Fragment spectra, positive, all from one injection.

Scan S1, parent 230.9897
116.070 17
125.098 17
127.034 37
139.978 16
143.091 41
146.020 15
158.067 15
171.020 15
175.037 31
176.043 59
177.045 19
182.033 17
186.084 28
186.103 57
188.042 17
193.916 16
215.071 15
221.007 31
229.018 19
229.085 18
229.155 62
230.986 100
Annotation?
Tentative composition C6H8KO7+. This ion alone may not settle the call. Retention 19 s.

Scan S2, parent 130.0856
84.029 2
84.043 2 C4H6NO+ (C2H6O lost)
84.083 12
85.086 2
86.096 37 C5H12N+ (CO2 lost)
130.086 100 C6H12NO2+ (precursor)
Annotation?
Ion C6H12NO2+, likely [M+H]+ of C6H11NO2; structure open. Retention 20 s.

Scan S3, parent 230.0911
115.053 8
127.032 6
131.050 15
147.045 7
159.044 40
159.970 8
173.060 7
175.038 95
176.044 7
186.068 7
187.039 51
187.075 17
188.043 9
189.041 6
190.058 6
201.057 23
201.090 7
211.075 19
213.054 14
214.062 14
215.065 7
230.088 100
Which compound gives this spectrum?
Tentative composition C14H13O3+. What was isolated is the M+1 isotope of that ion. Retention 21 s.

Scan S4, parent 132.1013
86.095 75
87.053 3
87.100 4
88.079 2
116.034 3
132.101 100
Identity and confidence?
The ion is C6H14NO2+. This scan alone may not settle the call. Retention 21 s.

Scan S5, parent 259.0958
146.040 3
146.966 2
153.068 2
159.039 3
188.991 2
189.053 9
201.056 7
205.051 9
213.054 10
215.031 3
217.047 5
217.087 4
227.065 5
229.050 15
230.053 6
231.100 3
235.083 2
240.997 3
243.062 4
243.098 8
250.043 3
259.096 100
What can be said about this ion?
The ion is C15H15O4+. Retention 23 s.

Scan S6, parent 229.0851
115.052 2
131.047 1
142.077 1
144.035 1
144.050 1
147.047 1
159.045 4 C10H7O2+ (C4H6O lost)
160.045 1
169.067 1
171.042 1 C11H7O2+ (C3H6O lost)
173.056 1
173.098 1
175.039 14 C10H7O3+ (C4H6 lost)
176.044 1
186.063 2
187.040 7
188.034 1
201.049 3
211.078 1
213.056 2
214.061 2
229.085 100 C14H13O3+ (precursor)
What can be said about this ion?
Ion C14H13O3+, likely [M+H]+ of C14H12O3; structure open. Likely class: Coumarins and derivatives. This scan alone may not settle the call. Retention 24 s.
Chance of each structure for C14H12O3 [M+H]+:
Seselin, CC1(C)C=Cc2c(ccc3ccc(=O)oc23)O1 (0.08)
angenomalin, C=C(C)C1Cc2c(ccc3ccc(=O)oc23)O1 (0.07)
something else (0.85)

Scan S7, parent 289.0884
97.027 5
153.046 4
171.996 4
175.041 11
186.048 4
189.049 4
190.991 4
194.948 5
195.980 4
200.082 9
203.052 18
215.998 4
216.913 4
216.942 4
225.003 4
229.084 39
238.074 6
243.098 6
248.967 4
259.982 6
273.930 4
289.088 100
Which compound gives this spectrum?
The ion is C10H18NaO8+. This scan alone may not settle the call. Retention 24 s.

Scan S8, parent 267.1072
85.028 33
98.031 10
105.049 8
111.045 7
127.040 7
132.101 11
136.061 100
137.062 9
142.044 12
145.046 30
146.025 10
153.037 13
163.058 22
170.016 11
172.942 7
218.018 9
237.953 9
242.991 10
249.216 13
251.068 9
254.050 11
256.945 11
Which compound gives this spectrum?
Tentative composition C10H19O8+. This scan alone may not settle the call. Some main peaks are unassigned, so the spectrum may be mixed. Retention 27 s.

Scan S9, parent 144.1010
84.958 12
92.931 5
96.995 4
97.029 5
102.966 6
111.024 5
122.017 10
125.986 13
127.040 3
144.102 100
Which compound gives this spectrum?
The ion is C7H14NO2+. This scan alone may not settle the call. Retention 29 s.

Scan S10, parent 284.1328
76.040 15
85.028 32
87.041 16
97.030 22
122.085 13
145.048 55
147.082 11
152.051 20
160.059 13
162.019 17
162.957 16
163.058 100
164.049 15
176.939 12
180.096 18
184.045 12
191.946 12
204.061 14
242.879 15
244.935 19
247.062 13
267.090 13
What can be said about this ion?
Tentative composition C10H22NO8+. This scan alone may not settle the call. Some main peaks are unassigned, so the spectrum may be mixed. Retention 29 s.

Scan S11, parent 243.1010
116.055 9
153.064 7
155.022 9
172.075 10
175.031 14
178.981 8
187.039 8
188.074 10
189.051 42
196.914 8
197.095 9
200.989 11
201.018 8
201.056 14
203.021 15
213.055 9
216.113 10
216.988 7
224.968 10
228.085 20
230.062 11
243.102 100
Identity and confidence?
The ion is C15H15O3+. This scan alone may not settle the call. Some main peaks are unassigned, so the spectrum may be mixed. Retention 30 s.

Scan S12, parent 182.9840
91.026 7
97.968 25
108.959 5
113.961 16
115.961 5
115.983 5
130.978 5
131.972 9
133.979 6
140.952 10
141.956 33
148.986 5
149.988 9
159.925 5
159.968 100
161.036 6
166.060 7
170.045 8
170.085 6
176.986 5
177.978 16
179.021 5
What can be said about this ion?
Reads as inorganic or metal-containing ion. Retention 31 s.

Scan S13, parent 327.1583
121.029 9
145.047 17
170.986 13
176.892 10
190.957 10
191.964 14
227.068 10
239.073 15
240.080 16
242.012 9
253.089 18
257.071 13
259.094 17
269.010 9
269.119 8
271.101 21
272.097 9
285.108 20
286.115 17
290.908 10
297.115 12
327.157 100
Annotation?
Tentative composition C20H23O4+. Some main peaks are unassigned, so the spectrum may be mixed. Retention 32 s.

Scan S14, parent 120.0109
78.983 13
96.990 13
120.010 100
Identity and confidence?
The ion is C3H6NO2S+. This scan alone may not settle the call. Retention 36 s.

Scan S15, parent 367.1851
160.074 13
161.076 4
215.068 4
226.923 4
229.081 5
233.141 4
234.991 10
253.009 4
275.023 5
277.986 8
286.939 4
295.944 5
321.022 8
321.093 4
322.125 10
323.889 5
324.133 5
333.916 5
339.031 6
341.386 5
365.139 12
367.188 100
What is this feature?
The ion is C18H27N2O6+. This scan alone may not settle the call. Retention 37 s.

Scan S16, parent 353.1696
85.031 6
115.053 6 C9H7+
124.085 5
148.078 25
149.081 10
160.075 74 C10H10NO+
177.012 9
190.029 5
191.121 6
203.013 5
220.927 6
263.036 5
270.900 8
280.937 7
284.921 7
303.051 6
310.134 14
314.385 9
327.047 7
331.053 9
351.002 8
353.171 100 C17H25N2O6+ (precursor)
Best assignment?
Tentatively CNCCc1c[nH]c2ccc(OC3OC(CO)C(O)C(O)C3O)cc12 or a related isomer (C17H24N2O6, [M+H]+). This scan alone may not settle the call. Retention 37 s.
Chance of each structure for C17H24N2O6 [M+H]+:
CNCCc1c[nH]c2ccc(OC3OC(CO)C(O)C(O)C3O)cc12 (0.58)
CNCCc1c[nH]c2cc(OC3OC(CO)C(O)C(O)C3O)ccc12 (in silico) (0.03)
something else (0.39)

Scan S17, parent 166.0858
84.959 12
120.046 3
120.080 100 C8H10N+ phenylalanine immonium
121.080 4
144.000 10
149.060 4 C9H9O2+ (NH3 lost)
162.005 8
166.086 93 C9H12NO2+ (precursor)
Annotation?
Best structure, with high confidence: Phenylalanine, NC(Cc1ccccc1)C(=O)O (C9H11NO2, [M+H]+). Likely class: Carboxylic acids and derivatives. This scan alone may not settle the call. Retention 42 s.
Chance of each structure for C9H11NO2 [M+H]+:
Phenylalanine, NC(Cc1ccccc1)C(=O)O (0.92)
something else (0.08)

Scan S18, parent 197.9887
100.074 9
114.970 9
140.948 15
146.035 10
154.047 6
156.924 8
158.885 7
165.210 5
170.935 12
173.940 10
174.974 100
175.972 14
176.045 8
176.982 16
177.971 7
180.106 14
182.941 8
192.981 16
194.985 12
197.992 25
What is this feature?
Reads as inorganic or metal-containing ion. This scan alone may not settle the call. Retention 54 s.

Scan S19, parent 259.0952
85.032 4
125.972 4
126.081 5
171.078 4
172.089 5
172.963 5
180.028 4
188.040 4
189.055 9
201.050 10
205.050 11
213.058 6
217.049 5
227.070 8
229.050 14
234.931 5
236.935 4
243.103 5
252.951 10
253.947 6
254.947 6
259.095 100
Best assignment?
Tentative composition C15H15O4+. Retention 59 s.

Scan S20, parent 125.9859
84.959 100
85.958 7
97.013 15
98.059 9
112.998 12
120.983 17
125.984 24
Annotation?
Likely calcium adduct ion: CaC3H4NO2+. This scan alone may not settle the call. Retention 61 s.

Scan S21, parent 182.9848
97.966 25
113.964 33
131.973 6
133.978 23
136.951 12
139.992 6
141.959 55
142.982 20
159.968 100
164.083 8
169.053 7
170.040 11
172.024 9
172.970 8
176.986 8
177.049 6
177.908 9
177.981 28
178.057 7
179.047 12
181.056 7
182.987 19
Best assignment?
Reads as inorganic or metal-containing ion. This scan alone may not settle the call. Retention 63 s.

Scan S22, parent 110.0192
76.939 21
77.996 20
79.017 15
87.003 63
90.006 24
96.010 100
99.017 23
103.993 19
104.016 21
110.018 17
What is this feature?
Likely magnesium adduct ion: MgC2H7O2Na+. This scan alone may not settle the call. Retention 65 s.

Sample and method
Organism or sample type: Citrus sinensis
Mass spectrometer: maXis 4G
Preparation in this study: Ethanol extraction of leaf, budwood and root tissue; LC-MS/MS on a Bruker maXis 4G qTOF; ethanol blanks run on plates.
Health: Survivor
Strain: Hamlin scion
Material: Roots
Genotype: rootstock Swingle
Setting: orchard grove
Extract: ethanol
Disease rating: 1.5
Project: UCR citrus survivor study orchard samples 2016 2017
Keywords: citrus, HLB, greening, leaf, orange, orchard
